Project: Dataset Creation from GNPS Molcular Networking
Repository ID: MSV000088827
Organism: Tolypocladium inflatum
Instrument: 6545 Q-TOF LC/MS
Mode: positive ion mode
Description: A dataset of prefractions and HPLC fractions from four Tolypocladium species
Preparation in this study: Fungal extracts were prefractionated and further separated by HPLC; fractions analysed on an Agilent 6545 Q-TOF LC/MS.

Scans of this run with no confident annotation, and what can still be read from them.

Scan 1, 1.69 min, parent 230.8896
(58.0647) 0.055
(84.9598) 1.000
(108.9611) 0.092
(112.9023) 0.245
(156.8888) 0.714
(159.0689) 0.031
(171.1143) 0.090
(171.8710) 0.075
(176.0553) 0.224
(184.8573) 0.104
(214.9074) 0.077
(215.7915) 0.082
Likely inorganic or metal-containing ion.

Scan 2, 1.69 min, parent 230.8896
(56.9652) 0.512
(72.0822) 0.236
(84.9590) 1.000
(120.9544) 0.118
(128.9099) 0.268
Likely inorganic or metal-containing ion.

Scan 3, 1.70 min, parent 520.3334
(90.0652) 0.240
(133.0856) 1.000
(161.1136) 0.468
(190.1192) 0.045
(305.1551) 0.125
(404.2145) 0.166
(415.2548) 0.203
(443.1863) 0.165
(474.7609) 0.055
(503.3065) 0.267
[M+NH4]+ of C22H46O12, probably undecaethylene glycol, OCCOCCOCCOCCOCCOCCOCCOCCOCCOCCOCCO.
Assigned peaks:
- 133.0856 = C6H13O3+ (piece *CCOCCOCCO)
- 415.2548 = C18H39O10+ (piece *OCCOCCOCCOCCOCCOCCOCCOCCOCCO)
- 503.3065 = C22H47O12+ (NH3 lost)
Candidates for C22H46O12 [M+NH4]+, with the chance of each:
- undecaethylene glycol, OCCOCCOCCOCCOCCOCCOCCOCCOCCOCCOCCO 0.85
- not listed 0.15

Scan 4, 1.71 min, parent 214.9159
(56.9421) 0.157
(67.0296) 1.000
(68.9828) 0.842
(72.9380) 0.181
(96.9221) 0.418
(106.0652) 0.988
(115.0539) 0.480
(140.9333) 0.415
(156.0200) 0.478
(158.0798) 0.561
Likely inorganic or metal-containing ion. A better scan would help confirm this.

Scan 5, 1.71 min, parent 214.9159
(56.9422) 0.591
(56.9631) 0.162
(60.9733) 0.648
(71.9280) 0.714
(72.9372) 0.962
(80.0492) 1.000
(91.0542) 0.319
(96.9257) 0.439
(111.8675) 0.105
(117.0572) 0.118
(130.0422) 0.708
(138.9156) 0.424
Likely inorganic or metal-containing ion.

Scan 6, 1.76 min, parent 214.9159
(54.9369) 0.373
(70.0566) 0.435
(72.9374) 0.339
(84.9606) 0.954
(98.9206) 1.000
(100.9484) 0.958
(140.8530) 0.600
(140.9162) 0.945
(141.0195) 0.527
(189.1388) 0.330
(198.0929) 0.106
Likely inorganic or metal-containing ion.

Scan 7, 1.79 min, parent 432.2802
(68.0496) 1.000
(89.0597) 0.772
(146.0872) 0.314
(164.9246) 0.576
Tentative composition C18H42NO10+. A better scan would help confirm this.
Assigned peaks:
- 68.0496 = C4H6N+
- 89.0597 = C4H9O2+

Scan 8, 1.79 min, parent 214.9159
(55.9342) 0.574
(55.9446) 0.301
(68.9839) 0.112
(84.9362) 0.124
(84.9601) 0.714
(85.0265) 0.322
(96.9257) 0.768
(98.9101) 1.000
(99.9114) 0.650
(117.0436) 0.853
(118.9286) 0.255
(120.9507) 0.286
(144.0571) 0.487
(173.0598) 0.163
Likely inorganic or metal-containing ion.

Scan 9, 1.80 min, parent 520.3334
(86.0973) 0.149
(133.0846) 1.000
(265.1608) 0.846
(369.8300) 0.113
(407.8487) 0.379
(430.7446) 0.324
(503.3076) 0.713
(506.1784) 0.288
Tentative composition C22H50NO12+.

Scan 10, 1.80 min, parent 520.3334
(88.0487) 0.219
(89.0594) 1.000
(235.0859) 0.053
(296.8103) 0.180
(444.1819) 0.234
[M+NH4]+ of C22H46O12, probably undecaethylene glycol, OCCOCCOCCOCCOCCOCCOCCOCCOCCOCCOCCO. Likely class: Organooxygen compounds.
Assigned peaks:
- 89.0594 = C4H9O2+ (piece *CCOCCO)
Candidates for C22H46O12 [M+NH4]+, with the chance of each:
- undecaethylene glycol, OCCOCCOCCOCCOCCOCCOCCOCCOCCOCCOCCO 0.89
- not listed 0.11

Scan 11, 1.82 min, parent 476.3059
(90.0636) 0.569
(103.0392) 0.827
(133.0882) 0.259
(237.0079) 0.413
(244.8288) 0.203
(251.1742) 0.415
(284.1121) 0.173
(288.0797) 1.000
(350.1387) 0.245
Tentative composition C20H46NO11+. A better scan would help confirm this. Some main peaks are unassigned, so the spectrum may be mixed.

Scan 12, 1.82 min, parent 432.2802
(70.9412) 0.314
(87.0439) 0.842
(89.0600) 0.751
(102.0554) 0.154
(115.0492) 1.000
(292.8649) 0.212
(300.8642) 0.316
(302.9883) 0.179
Tentative composition C18H42NO10+. A better scan would help confirm this. Some main peaks are unassigned, so the spectrum may be mixed.

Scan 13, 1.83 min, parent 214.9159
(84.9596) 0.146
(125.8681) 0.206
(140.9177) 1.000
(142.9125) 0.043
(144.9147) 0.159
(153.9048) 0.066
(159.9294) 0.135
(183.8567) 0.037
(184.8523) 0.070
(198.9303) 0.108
Likely inorganic or metal-containing ion.

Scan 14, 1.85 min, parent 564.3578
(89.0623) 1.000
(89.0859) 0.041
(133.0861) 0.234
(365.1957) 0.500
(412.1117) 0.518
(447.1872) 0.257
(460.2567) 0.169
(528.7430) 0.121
The ion is C24H54NO13+. A better scan would help confirm this. Some main peaks are unassigned, so the spectrum may be mixed.

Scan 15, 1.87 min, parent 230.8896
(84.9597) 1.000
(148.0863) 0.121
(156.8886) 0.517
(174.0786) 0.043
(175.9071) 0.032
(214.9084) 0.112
Likely inorganic or metal-containing ion.

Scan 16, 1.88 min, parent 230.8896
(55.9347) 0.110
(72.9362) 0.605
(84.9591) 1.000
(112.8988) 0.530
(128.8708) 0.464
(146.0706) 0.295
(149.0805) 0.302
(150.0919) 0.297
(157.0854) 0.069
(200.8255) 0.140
Likely inorganic or metal-containing ion.

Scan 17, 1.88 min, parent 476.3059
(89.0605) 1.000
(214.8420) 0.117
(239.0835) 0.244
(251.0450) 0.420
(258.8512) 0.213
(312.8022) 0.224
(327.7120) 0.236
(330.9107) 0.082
Tentative composition C20H46NO11+. A better scan would help confirm this.

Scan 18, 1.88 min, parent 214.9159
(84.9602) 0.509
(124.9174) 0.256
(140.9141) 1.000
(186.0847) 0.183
Likely inorganic or metal-containing ion.

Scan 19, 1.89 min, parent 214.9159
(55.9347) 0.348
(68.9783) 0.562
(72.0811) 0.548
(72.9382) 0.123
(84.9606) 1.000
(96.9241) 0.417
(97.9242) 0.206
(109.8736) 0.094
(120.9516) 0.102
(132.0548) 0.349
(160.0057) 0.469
Likely inorganic or metal-containing ion.

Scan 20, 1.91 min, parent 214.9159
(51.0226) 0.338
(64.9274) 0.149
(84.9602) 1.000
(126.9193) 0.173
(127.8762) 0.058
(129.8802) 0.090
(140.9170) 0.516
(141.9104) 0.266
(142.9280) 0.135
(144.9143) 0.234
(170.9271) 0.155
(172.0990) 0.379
Likely inorganic or metal-containing ion.

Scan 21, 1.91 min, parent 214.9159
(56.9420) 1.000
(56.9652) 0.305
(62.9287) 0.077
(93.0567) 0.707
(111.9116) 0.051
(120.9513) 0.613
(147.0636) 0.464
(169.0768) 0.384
Likely inorganic or metal-containing ion. A better scan would help confirm this.

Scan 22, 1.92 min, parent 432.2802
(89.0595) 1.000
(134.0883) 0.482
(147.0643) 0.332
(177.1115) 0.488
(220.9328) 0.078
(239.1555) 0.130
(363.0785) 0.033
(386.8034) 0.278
Tentative composition C18H42NO10+. A better scan would help confirm this.
Assigned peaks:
- 89.0595 = C4H9O2+
- 147.0643 = C6H11O4+
- 177.1115 = C8H17O4+

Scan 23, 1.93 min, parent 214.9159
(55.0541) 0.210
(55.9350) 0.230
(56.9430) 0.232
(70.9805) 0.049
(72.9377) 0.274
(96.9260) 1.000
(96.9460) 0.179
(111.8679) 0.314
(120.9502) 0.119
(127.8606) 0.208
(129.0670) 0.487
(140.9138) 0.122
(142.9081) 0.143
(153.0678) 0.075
Likely inorganic or metal-containing ion.

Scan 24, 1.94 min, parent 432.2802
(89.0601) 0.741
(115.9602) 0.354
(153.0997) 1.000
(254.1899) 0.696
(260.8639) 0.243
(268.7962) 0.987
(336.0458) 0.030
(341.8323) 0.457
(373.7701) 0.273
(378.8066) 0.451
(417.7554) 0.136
The ion is C18H42NO10+. A better scan would help confirm this. Some main peaks are unassigned, so the spectrum may be mixed.

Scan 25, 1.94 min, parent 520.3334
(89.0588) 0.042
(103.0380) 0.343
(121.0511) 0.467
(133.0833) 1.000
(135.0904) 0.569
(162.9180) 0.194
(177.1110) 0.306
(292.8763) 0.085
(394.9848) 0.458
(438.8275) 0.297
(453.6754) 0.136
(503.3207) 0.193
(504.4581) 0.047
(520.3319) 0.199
Tentative composition C22H50NO12+. Some main peaks are unassigned, so the spectrum may be mixed.

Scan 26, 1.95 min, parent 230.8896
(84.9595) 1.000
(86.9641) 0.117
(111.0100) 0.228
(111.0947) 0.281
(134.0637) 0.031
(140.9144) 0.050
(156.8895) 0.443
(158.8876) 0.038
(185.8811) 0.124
Likely inorganic or metal-containing ion.

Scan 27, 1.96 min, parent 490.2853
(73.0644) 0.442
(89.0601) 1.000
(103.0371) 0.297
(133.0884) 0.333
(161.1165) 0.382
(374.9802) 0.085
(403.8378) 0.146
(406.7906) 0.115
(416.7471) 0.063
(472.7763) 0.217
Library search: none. No confident formula. Small ions: 89.0601 C4H9O2+, 73.0644 C4H9O+.

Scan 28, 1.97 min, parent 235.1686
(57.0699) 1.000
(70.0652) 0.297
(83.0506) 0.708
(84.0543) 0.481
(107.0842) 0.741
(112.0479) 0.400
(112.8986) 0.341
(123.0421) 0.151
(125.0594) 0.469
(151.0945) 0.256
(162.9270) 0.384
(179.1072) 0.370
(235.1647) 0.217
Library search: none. No confident formula. Small ions: 125.0594 C7H9O2+, 70.0652 C4H8N+, 57.0699 C4H9+.

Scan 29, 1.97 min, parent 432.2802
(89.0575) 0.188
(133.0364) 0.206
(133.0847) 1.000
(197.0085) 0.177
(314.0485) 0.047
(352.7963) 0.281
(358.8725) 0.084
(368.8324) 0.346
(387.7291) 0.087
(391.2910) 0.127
The ion is C18H42NO10+. A better scan would help confirm this.
